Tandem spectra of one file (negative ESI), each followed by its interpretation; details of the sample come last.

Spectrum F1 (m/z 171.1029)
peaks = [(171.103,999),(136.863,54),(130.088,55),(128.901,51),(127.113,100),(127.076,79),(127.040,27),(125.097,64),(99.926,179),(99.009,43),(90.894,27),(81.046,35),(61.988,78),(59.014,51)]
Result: Composition C9H15O3-; not identified further. Collision energy 27.5.

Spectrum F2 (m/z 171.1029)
peaks = [(171.103,999,"C9H15O3- precursor"),(153.092,18,"C9H13O2- (loss of H2O)"),(127.113,91,"C8H15O- (loss of CO2)"),(127.076,59,"C7H11O2- (loss of C2H4O)"),(125.097,39,"C8H13O- (loss of CH2O2)"),(109.029,14,"C6H5O2- (loss of C3H10O)"),(100.011,9),(99.926,63),(99.008,11,"C4H3O3- (loss of C5H12)"),(79.943,10),(71.014,11,"C3H3O2-"),(69.000,108),(62.043,11),(59.014,21,"C2H3O2-")]
Result: Composition C9H15O3-; not identified further. Confidence 1.00. Collision energy 27.5.

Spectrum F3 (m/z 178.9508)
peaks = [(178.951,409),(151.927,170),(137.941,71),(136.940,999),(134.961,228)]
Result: Reads as inorganic or metal-containing ion. Confidence 0.80. Collision energy 27.5.

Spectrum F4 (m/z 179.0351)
peaks = [(179.035,143,"C9H7O4- precursor"),(161.046,41),(136.049,44),(135.045,999,"C8H7O2- (loss of CO2)"),(134.038,81),(99.009,22),(87.009,86,"C3H3O3- (loss of C6H4O)"),(85.030,20),(71.014,32),(59.014,37)]
Result: Likely Caffeic acid, O=C(O)C=Cc1ccc(O)c(O)c1 (C9H8O4, [M-H]-). Confidence 0.86. Collision energy 27.5.
Structure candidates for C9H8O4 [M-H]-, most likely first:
Caffeic acid, O=C(O)C=Cc1ccc(O)c(O)c1: 86%
other: 14%

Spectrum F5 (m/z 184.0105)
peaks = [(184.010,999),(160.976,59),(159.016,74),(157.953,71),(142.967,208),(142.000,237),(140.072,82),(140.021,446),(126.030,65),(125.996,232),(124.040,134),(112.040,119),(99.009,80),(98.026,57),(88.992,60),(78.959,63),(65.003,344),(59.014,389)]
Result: Mass differences fit C2H2O to 142.000, CO2 to 140.021. No confident formula. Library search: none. Collision energy 27.5.

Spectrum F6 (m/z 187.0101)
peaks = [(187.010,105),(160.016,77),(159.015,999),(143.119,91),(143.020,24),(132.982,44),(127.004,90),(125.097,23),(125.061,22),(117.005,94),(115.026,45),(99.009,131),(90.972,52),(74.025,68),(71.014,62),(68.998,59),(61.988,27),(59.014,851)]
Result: Mass differences fit CO to 159.015. No confident formula. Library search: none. Collision energy 27.5.

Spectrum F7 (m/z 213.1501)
peaks = [(213.150,999,"C12H21O3- precursor"),(211.133,16),(197.992,61),(195.139,142,"C12H19O2- (loss of H2O)"),(183.139,59,"C11H19O2- (loss of CH2O)"),(177.904,19),(123.057,25)]
Result: Probably FA 12:1;O, C12H22O3, as [M-H]-. Confidence 0.72. Collision energy 27.5.

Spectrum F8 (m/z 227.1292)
peaks = [(227.129,234,"C12H19O4- precursor"),(209.118,86,"C12H17O3- (loss of H2O)"),(184.143,27),(183.139,999,"C11H19O2- (loss of CO2)"),(165.129,203,"C11H17O- (loss of CH2O3)"),(59.014,28)]
Result: A weak lead: FA 12:2;O2, C12H20O4, [M-H]-. Confidence 0.56. Collision energy 27.5.

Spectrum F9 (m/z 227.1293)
peaks = [(227.129,159,"C12H19O4- precursor"),(183.139,999,"C11H19O2- (loss of CO2)"),(165.129,168,"C11H17O- (loss of CH2O3)")]
Result: A weak lead: FA 12:2;O2, C12H20O4, [M-H]-. Confidence 0.56. Collision energy 27.5.

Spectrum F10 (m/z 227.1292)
peaks = [(227.129,721,"C12H19O4- precursor"),(184.143,35),(183.139,999,"C11H19O2- (loss of CO2)")]
Result: A weak lead: FA 12:2;O2, C12H20O4, [M-H]-. Confidence 0.55. Collision energy 27.5.

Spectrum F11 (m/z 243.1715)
peaks = [(243.171,999,"C12H23N2O3- precursor"),(199.182,277,"C11H23N2O- (loss of CO2)"),(182.155,46,"C11H20NO- (loss of CH3NO2)"),(141.104,11),(130.088,450,"C6H12NO2-"),(129.104,44,"C6H13N2O-"),(114.093,11),(112.077,13),(88.041,9),(82.066,46,"C5H8N-")]
Result: C12H23N2O3-; most likely C12H24N2O3 as [M-H]-. No structure assigned. Class: Carboxylic acids and derivatives. Confidence 1.00. Collision energy 27.5.
Structure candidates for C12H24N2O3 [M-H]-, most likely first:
Leucylleucine, CC(C)CC(N)C(=O)NC(CC(C)C)C(=O)O: 30%
H-Leu-Ile-OH, CCC(C)C(NC(=O)C(N)CC(C)C)C(=O)O: 13%
H-Ile-Leu-OH, CCC(C)C(N)C(=O)NC(CC(C)C)C(=O)O: 5%
Isoleucylisoleucine, CCC(C)C(N)C(=O)NC(C(=O)O)C(C)CC: 4%
other: 48%

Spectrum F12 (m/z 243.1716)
peaks = [(243.172,999,"C12H23N2O3- precursor"),(199.182,309,"C11H23N2O- (loss of CO2)"),(182.155,51,"C11H20NO- (loss of CH3NO2)"),(130.088,422,"C6H12NO2-"),(129.103,26,"C6H13N2O-"),(114.092,11),(112.077,16),(82.066,38,"C5H8N-"),(82.030,9),(66.035,13)]
Result: C12H23N2O3-; most likely C12H24N2O3 as [M-H]-. No structure assigned. Confidence 1.00. Collision energy 27.5.
Structure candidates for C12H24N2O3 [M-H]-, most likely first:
Leucylleucine, CC(C)CC(N)C(=O)NC(CC(C)C)C(=O)O: 30%
H-Leu-Ile-OH, CCC(C)C(NC(=O)C(N)CC(C)C)C(=O)O: 13%
H-Ile-Leu-OH, CCC(C)C(N)C(=O)NC(CC(C)C)C(=O)O: 5%
Isoleucylisoleucine, CCC(C)C(N)C(=O)NC(C(=O)O)C(C)CC: 4%
other: 48%

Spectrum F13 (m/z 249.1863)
peaks = [(249.186,999,"C16H25O2- precursor"),(247.170,9),(234.114,11),(231.175,13,"C16H23O- (loss of H2O)"),(206.163,14),(205.195,23),(205.160,241,"C14H21O- (loss of C2H4O)"),(189.129,9),(177.167,5),(146.111,5),(83.050,8),(71.014,5),(61.988,9),(59.014,40,"C2H3O2-")]
Result: A weak lead: FA 16:3, C16H26O2, [M-H]-. Confidence 0.56. Collision energy 27.5.

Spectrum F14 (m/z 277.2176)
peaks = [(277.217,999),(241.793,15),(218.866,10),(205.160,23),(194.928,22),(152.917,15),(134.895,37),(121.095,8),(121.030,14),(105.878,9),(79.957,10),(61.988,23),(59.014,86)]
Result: Composition C18H29O2-; not identified further. Collision energy 27.5.

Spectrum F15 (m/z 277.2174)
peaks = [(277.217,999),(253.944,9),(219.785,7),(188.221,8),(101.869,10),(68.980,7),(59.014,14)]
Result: C18H29O2-; most likely C18H30O2 as [M-H]-. No structure assigned. Collision energy 27.5.

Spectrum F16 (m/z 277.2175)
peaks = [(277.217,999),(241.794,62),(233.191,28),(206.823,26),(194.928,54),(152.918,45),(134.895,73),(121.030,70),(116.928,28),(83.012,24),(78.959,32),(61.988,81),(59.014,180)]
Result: Composition C18H29O2-; not identified further. Collision energy 27.5.

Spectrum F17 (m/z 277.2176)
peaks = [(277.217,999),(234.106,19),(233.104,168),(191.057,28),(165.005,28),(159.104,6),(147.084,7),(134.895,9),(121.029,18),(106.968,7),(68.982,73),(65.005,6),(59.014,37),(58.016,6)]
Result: Composition C18H29O2-; not identified further. Collision energy 27.5.

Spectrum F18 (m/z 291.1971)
peaks = [(291.197,999,"C18H27O3- precursor"),(209.046,47),(163.040,65,"C9H7O3-"),(121.030,47,"C7H5O2-"),(119.051,34,"C8H7O-"),(103.015,41),(73.961,34),(63.036,39),(59.014,76,"C2H3O2-")]
Result: Tentative composition C18H27O3-. Confidence 0.87. Collision energy 27.5.

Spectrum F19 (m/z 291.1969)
peaks = [(291.197,999,"C18H27O3- precursor"),(247.206,12),(247.135,10,"C15H19O3- (loss of C3H8)"),(223.135,12,"C13H19O3- (loss of C5H8)"),(211.134,13,"C12H19O3- (loss of C6H8)"),(209.119,10,"C12H17O3- (loss of C6H10)"),(197.118,42,"C11H17O3- (loss of C7H10)"),(186.121,9),(185.119,166,"C10H17O3-"),(165.128,7,"C11H17O-"),(147.081,13,"C10H11O-"),(125.097,70,"C8H13O-"),(123.082,10,"C8H11O-"),(121.102,166,"C9H13-"),(97.066,14,"C6H9O-"),(93.071,9,"C7H9-"),(85.066,9,"C5H9O-"),(83.051,8,"C5H7O-"),(59.013,7,"C2H3O2-"),(58.897,7),(57.034,19,"C3H5O-")]
Result: Probably FA 18:4;O, C18H28O3, as [M-H]-. Confidence 0.81. Collision energy 27.5.

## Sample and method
Organism listed for the study: Platycodon grandiflorus
Acquired on: Q Exactive
Dataset: Reference metabolome of Platycodon grandiflorus, several tissues, redundant spectra removed
